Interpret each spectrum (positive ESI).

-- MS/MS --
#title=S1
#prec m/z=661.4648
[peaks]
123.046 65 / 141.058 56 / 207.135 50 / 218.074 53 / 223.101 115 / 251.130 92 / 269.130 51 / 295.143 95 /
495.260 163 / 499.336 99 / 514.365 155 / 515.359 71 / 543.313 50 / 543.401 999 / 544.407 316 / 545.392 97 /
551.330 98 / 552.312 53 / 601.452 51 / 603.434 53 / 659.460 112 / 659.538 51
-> Ion formula probably C37H66NaO8+. The call may need more than this one scan. (p = 0.63). RT 9.5 min.
Fragment ions: 207.135: C11H20NaO2+; 251.130: C14H19O4+; 543.401: C32H56NaO5+ (C5H10O3 lost); 601.452: C37H61O6+ (H5NaO2 lost)

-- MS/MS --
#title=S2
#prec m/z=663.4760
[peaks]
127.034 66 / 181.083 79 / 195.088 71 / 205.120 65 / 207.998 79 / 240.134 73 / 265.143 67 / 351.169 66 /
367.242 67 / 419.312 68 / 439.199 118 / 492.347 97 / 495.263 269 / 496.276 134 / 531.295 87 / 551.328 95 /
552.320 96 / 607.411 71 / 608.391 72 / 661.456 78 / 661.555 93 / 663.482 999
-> Ion formula probably C37H68NaO8+. The call may need more than this one scan. RT 9.8 min.

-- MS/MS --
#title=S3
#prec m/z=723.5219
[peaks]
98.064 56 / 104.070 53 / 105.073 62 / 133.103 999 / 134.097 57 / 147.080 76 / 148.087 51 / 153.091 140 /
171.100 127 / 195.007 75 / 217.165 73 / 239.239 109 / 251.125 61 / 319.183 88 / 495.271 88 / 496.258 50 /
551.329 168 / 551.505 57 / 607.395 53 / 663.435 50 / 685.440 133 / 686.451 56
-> Ion formula probably C38H76O10P+. A better scan would help confirm this. Much of the strong signal is not assigned to this ion. RT 9.9 min.

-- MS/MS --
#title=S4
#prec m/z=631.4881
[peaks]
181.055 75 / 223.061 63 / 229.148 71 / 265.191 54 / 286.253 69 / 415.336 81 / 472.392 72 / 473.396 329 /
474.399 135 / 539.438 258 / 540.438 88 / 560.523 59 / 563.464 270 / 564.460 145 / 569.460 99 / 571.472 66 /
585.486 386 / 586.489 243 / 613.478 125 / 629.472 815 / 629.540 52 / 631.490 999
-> Losses from the precursor: H2O to 613.478, CH2O2 to 585.486. No formula scored well. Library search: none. RT 10.5 min.

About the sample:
Organism or sample type: Bacillus subtilis
Instrument: maXis
Study design: Bacillus subtilis EA-CB0015 morphotype strains (ML, S, T, and the combined MLDT) were compared with the wild type. Intracellular and extracellular methanol-water extracts were profiled by LC-MS/MS to see how metabolite profiles differ between morphotypes.
Genotype: morphotype ML
Strain: EA-CB0015
Title: Morphotypes of Bacillus subtilis EA-CB0015
Tags: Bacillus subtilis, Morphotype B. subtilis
